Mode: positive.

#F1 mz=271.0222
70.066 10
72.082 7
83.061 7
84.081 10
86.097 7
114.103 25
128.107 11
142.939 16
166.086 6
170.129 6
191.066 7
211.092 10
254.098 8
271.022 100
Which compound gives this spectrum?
Losses from the precursor: SO3 to 191.066. By mass alone: 83.061 C4H7N2+, 70.066 C4H8N+. Retention 0.6 min.

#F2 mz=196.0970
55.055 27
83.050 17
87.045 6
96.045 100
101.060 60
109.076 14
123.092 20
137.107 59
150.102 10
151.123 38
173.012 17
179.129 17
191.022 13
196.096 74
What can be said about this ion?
C10H14NO3+; most likely C10H13NO3 as [M+H]+. No structure assigned. Retention 0.4 min.
Assigned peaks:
- 55.055: C4H7+
- 83.050: C5H7O+
- 87.045: C4H7O2+
- 96.045: C5H6NO+
- 101.060: C5H9O2+ loss of C5H5NO
- 196.096: precursor
Chance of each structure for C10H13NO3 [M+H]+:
- 5-(4-oxo-1-pyridinyl)pentanoic acid, O=C(O)CCCCn1ccc(=O)cc1 0.10
- something else 0.90

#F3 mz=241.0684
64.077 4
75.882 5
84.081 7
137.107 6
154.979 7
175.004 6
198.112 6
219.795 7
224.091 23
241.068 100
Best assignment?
Not annotated. Retention 0.7 min.

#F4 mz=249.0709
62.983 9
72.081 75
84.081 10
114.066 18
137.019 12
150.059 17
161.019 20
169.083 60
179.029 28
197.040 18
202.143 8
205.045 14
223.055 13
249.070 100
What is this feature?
By mass alone: 114.066 C4H8N3O+, 84.081 C5H10N+. Retention 0.6 min.

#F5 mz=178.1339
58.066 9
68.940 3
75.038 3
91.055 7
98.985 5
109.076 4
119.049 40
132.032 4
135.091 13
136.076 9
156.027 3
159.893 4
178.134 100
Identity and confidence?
Tentative composition C10H16N3+. A better scan would help confirm this. Retention 1.1 min.

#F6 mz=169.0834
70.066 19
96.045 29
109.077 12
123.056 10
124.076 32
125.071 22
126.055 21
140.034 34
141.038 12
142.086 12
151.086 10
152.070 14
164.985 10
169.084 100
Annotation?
Tentative composition C5H9N6O+. Another ion of the same compound would help confirm this. Retention 0.6 min.

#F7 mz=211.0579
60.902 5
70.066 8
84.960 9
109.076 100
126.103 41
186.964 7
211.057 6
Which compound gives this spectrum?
No confident match or formula. Retention 0.8 min.

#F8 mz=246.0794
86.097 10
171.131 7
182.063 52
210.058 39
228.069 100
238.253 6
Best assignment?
C10H16NO4S+; most likely C10H15NO4S as [M+H]+. No structure assigned. Retention 0.9 min.
Assigned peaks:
- 86.097: C5H12N+
- 182.063: C9H12NOS+ loss of CH2O2 + H2O
- 210.058: C10H12NO2S+ loss of 2 H2O
- 228.069: C10H14NO3S+ loss of H2O
Chance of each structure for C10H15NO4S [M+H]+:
- O=C(O)CCCCC1SCC2NC(=O)OC21 0.17
- O=C(O)CCCCC(=O)NC1CCSC1=O (in silico) 0.05
- something else 0.78

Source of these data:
Organism or sample type: Rattus norvegicus
Instrument: Q Exactive
Preparation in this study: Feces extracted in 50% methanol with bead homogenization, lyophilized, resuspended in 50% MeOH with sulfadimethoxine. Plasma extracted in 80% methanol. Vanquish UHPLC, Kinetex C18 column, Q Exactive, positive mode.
Treatment: control diet
Extract: methanol-water methanol-water (1:1)
Material: feces
Strain: Sprague Dawley
Latitude and longitude as deposited: 42.06 N, 87.67 W
Sleep: sleep deprivation
Method: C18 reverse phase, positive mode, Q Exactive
Time: time point 3
Dataset: ONR Primary - Stool and Plasma
MassIVE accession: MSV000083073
